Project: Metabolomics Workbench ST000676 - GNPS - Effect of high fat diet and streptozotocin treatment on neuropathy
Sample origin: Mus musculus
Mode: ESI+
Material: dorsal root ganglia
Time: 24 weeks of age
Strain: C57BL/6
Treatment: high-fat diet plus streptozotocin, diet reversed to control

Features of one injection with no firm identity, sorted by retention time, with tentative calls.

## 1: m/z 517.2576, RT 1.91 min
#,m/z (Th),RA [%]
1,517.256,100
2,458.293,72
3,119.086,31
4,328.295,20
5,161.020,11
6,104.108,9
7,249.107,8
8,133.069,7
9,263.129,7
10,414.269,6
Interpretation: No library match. No confident formula. By mass alone: 119.086 C9H11+, 104.108 C5H14NO+.

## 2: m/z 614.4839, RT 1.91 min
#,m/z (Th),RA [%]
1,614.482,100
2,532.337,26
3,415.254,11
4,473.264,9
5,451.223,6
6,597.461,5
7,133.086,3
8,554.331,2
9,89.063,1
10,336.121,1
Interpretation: Best ion formula, uncertain: C31H68NO10+. A better scan would help confirm this.

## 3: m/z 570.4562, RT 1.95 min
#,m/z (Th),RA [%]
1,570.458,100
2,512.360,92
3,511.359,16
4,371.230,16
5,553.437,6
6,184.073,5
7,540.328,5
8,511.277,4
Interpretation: Ion C29H64NO9+, likely [M+NH4]+ of C29H60O9; structure open.

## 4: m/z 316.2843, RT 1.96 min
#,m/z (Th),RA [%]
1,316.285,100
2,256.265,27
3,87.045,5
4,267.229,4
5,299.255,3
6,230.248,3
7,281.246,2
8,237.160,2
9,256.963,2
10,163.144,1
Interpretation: Best ion formula, uncertain: C18H38NO3+. This ion alone may not settle the call. Confidence 0.73.
Peak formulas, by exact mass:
87.045 C4H7O2+
230.248 C14H32NO+ (loss of C4H6O2)
256.265 C16H34NO+ (loss of C2H4O2)
316.285 C18H38NO3+ precursor

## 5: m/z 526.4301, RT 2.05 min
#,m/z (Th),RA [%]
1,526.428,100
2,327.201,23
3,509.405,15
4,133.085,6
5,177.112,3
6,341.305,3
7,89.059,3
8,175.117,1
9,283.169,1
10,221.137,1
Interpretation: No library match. No confident formula. Neutral losses: NH3 to 509.405. By mass alone: 89.059 C4H9O2+.

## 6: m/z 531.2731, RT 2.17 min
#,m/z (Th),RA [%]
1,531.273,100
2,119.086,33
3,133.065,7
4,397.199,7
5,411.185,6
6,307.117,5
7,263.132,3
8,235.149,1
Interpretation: Best ion formula, uncertain: C33H39O6+. This ion alone may not settle the call. Confidence 0.78.
Peak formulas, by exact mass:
119.086 C9H11+
133.065 C9H9O+
235.149 C18H19+
307.117 C16H19O6+
531.273 C33H39O6+ precursor

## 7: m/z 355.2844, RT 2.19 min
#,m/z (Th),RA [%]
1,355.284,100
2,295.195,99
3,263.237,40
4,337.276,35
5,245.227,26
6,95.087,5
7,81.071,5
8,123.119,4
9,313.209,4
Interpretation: The ion is C21H39O4+. A better scan would help confirm this. Confidence 0.98.
Peak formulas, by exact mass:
81.071 C6H9+
245.227 C18H29+
263.237 C18H31O+ (loss of C3H8O3)
337.276 C21H37O3+ (loss of H2O)
355.284 C21H39O4+ precursor

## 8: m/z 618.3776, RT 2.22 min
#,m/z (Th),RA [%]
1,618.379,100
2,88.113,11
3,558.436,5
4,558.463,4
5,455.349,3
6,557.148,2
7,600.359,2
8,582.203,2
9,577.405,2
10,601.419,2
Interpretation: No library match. No confident formula. By mass alone: 88.113 C5H14N+.

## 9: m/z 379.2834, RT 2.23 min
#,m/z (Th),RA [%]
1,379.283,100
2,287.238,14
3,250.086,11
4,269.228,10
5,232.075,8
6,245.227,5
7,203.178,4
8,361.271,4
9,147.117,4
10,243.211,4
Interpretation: The ion is C23H39O4+. A better scan would help confirm this.

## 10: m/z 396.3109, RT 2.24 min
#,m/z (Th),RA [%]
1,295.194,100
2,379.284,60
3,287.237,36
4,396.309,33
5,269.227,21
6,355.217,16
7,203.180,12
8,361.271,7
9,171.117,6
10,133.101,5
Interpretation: The ion is C23H42NO4+. Confidence 1.00.
Peak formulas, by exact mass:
133.101 C10H13+
171.117 C13H15+
203.180 C15H23+
269.227 C20H29+
287.237 C20H31O+
379.284 C23H39O4+ (loss of NH3)
396.309 C23H42NO4+ precursor

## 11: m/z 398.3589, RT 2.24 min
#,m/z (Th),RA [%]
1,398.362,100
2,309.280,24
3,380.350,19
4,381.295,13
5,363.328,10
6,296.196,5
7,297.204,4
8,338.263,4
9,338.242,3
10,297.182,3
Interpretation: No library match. No confident formula. Neutral losses: H2O to 380.350.

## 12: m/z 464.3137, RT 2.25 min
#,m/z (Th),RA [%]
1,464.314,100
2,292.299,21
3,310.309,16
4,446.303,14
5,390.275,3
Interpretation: The ion is C23H47NO6P+. A better scan would help confirm this.

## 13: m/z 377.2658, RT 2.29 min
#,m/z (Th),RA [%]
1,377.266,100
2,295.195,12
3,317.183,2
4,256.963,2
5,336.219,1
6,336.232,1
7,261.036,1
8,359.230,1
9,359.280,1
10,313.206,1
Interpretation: The ion is C21H38NaO4+. This ion alone may not settle the call.

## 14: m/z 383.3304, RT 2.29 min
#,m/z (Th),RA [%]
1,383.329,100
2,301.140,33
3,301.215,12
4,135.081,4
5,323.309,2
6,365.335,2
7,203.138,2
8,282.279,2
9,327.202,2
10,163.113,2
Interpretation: Best ion formula, uncertain: C27H43O+. The call may need more than this one scan.

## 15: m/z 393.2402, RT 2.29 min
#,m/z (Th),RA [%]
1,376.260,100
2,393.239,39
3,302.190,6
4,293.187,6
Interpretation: The ion is C21H38KO4+. This ion alone may not settle the call. Much of the strong signal is not assigned to this ion.

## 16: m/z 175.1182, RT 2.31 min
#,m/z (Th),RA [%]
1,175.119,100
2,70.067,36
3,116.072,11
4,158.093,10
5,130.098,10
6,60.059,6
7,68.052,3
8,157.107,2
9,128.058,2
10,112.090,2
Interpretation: The ion is C6H15N4O2+. A better scan would help confirm this.

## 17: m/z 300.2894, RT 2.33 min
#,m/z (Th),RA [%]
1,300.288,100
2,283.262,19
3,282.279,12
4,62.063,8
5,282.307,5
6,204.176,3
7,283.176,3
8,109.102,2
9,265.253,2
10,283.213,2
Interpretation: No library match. No confident formula. Neutral losses: H2O to 282.279, H2O + NH3 to 265.253.

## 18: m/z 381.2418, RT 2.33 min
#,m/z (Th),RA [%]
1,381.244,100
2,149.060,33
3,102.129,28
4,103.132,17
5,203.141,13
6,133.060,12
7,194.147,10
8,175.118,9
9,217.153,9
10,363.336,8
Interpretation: Best ion formula, uncertain: C25H33O3+.

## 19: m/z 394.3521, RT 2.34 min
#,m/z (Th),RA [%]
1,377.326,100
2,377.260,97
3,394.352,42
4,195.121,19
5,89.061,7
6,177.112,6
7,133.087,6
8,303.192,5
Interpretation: The ion is C21H48NO5+. A better scan would help confirm this.

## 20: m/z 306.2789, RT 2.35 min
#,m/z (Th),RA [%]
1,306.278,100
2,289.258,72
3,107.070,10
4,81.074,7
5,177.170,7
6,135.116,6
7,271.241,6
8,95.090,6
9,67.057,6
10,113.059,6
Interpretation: Best ion formula, uncertain: C20H36NO+.

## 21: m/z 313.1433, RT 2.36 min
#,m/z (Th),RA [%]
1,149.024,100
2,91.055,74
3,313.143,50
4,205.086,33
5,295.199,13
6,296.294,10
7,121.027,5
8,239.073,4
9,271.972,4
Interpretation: Best ion formula, uncertain: C19H21O4+. This ion alone may not settle the call. Confidence 0.67.
Peak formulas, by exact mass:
91.055 C7H7+
149.024 C8H5O3+
205.086 C12H13O3+
313.143 C19H21O4+ precursor

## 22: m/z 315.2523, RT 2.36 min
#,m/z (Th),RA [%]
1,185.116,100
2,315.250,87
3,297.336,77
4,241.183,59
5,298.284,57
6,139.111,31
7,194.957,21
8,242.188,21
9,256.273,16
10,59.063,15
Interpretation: The ion is C18H35O4+. A better scan would help confirm this.

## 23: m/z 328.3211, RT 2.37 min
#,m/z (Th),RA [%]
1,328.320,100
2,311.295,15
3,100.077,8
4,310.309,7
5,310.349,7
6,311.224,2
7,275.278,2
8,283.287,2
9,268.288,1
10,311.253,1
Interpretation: [M+H]+ of C20H41NO2; a weak lead is NAE 18:0, CCCCCCCCCCCCCCCCCC(=O)NCCO or something close to it. Confidence 0.58.
Peak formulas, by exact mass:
100.077 C5H10NO+
311.295 C20H39O2+ (loss of NH3)
328.320 C20H42NO2+ precursor
Chance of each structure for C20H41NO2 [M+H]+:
NAE 18:0, CCCCCCCCCCCCCCCCCC(=O)NCCO: 0.28
not listed: 0.72

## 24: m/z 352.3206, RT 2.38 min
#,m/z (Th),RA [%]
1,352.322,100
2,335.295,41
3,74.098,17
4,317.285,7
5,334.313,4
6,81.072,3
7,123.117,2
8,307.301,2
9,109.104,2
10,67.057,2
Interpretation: The ion is C22H42NO2+. A better scan would help confirm this. Confidence 0.98.
Peak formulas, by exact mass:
123.117 C9H15+
307.301 C21H39O+ (loss of CH3NO)
317.285 C22H37O+ (loss of H2O + NH3)
335.295 C22H39O2+ (loss of NH3)
352.322 C22H42NO2+ precursor

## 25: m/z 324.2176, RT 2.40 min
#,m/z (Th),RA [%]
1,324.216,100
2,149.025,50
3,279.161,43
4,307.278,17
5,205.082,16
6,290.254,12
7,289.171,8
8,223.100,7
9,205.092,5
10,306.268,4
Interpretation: The ion is C18H30NO4+. A better scan would help confirm this. Confidence 0.95.
Peak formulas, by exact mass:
149.025 C8H5O3+
279.161 C16H23O4+ (loss of C2H7N)
324.216 C18H30NO4+ precursor

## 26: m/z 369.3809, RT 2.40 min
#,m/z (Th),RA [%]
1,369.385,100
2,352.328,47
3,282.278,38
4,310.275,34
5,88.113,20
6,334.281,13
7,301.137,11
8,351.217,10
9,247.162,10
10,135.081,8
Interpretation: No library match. No confident formula. By mass alone: 135.081 C9H11O+, 88.113 C5H14N+.

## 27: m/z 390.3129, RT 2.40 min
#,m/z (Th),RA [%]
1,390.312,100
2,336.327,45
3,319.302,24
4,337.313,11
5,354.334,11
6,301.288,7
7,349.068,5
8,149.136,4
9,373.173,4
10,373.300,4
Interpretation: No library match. No confident formula.

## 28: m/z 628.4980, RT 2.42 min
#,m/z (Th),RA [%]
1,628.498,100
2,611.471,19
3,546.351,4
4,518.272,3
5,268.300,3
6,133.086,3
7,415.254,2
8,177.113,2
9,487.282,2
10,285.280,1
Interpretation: [M+NH4]+ of C32H66O10; a weak lead is CCCCCCCCCCCCCCOCCOCCOCCOCCOCCOCCOCCOCCOCCO or something close to it. Class: Organooxygen compounds. Confidence 0.53.
Peak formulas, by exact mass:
133.086 C6H13O3+
177.113 C8H17O4+
268.300 C18H38N+
285.280 C18H37O2+
415.254 C18H39O10+
611.471 C32H67O10+ (loss of NH3)
628.498 C32H70NO10+ precursor
Chance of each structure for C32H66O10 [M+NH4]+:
CCCCCCCCCCCCCCOCCOCCOCCOCCOCCOCCOCCOCCOCCO: 0.53
not listed: 0.47

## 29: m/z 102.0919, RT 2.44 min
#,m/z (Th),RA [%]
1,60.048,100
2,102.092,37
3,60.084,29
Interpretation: Best ion formula, uncertain: C5H12NO+.

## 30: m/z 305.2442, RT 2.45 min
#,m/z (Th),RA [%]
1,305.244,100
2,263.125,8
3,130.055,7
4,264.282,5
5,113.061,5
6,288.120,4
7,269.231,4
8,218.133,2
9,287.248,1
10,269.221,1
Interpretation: Best ion formula, uncertain: C18H34NaO2+. This ion alone may not settle the call.

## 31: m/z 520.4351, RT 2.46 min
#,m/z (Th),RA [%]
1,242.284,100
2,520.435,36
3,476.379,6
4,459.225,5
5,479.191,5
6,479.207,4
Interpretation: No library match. Formula candidates: C32H58NO4+ (34% of fragment height).

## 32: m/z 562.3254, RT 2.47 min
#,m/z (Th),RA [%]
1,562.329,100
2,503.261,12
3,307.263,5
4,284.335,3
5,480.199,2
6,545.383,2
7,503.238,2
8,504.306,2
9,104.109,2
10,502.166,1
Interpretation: Best ion formula, uncertain: C26H54KNO7P+. This ion alone may not settle the call.

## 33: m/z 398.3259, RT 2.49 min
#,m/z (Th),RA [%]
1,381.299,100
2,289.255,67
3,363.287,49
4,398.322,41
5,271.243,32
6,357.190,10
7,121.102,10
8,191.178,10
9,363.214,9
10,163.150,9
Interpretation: Best ion formula, uncertain: C23H44NO4+. A better scan would help confirm this.

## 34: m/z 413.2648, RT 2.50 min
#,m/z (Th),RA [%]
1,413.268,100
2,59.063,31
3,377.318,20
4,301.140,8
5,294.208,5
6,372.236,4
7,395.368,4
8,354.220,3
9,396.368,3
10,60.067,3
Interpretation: The ion is C24H38NaO4+. A better scan would help confirm this.
